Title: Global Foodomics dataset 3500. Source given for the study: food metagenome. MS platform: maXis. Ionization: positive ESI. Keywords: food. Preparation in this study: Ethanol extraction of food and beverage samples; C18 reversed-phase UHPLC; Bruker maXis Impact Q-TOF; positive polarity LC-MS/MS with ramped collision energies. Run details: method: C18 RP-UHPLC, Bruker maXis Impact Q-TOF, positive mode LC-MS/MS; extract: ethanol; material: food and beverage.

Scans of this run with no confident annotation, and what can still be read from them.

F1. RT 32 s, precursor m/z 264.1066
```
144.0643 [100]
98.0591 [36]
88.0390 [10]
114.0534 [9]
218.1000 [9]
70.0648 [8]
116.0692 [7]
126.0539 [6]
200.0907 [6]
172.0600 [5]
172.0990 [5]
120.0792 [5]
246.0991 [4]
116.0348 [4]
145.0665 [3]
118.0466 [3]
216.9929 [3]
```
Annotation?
Ion formula probably C10H18NO7+. (p = 0.56).
Fragment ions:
  m/z 70.0648 C4H8N+
  m/z 88.0390 C3H6NO2+
  m/z 98.0591 C5H8NO+
  m/z 114.0534 C5H8NO2+
  m/z 116.0692 C5H10NO2+
  m/z 120.0792 C8H10N+
  m/z 126.0539 C6H8NO2+
  m/z 144.0643 C6H10NO3+
  m/z 172.0600 C7H10NO4+ loss of C3H8O3
  m/z 200.0907 C9H14NO4+ loss of CH2O2 + H2O
  m/z 218.1000 C9H16NO5+ loss of CH2O2

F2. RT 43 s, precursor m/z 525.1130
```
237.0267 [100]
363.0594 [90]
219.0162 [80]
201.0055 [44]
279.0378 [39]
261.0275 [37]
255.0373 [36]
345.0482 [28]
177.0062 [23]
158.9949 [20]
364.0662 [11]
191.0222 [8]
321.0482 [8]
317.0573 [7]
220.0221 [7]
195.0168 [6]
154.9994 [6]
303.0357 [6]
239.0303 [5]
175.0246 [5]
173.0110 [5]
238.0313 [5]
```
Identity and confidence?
Mass differences fit C6H10O5 to 363.0594, C6H12O6 to 345.0482, C12H20O10 to 201.0055. No formula scored well. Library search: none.

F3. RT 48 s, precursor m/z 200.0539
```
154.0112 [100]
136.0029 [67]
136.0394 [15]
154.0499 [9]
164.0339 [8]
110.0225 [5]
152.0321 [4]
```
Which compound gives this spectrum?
Mass differences fit C2H6O to 154.0112. Low-mass fragments fit 110.0225 C5H4NO2+. No formula scored well. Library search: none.
